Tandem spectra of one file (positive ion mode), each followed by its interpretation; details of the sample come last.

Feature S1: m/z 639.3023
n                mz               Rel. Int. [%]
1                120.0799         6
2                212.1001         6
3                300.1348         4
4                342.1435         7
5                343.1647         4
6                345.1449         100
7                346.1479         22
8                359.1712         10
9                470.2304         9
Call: C33H43N4O9+; most likely C33H42N4O9 as [M+H]+. No structure assigned. Likely class: Tetrapyrroles and derivatives. A better scan would help confirm this. Confidence 0.71. Eluted at 4.2 min.
Annotated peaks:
- 470.2304 = C30H32NO4+
- 359.1712 = C18H23N4O4+
- 345.1449 = C18H21N2O5+
- 343.1647 = C19H23N2O4+
- 342.1435 = C18H20N3O4+
- 120.0799 = C8H10N+

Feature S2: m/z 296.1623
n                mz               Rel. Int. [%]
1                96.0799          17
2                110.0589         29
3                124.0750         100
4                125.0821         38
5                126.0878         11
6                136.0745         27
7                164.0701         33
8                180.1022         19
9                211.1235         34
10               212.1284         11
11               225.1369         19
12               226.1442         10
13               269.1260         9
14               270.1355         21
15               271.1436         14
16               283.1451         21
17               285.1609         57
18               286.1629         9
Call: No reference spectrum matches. Formula: undetermined. Low-mass fragments fit 96.0799 C6H10N+. Eluted at 4.2 min.

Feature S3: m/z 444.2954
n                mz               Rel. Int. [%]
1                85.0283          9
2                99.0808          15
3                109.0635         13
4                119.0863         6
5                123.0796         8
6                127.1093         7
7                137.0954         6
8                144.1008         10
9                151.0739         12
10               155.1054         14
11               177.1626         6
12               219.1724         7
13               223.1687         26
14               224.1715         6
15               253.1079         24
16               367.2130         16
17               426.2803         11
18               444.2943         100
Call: Best ion formula, uncertain: C23H42NO7+. A better scan would help confirm this. Confidence 0.88. Eluted at 4.3 min.
Annotated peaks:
- 444.2943 = precursor
- 223.1687 = C14H23O2+
- 177.1626 = C13H21+
- 155.1054 = C9H15O2+
- 151.0739 = C9H11O2+
- 144.1008 = C7H14NO2+
- 137.0954 = C9H13O+
- 123.0796 = C8H11O+
- 109.0635 = C7H9O+
- 99.0808 = C6H11O+
- 85.0283 = C4H5O2+

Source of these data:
Species: Acinonyx jubatus
MS platform: maXis
Study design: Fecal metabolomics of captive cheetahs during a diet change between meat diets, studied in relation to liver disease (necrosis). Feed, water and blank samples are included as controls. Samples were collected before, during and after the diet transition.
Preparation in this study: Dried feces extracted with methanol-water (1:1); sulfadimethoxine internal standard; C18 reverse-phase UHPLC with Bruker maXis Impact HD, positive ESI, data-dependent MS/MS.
Material: feces
Treatment: original diet (Special Beef)
Method: C18 positive ESI maXis
Health: healthy
Study: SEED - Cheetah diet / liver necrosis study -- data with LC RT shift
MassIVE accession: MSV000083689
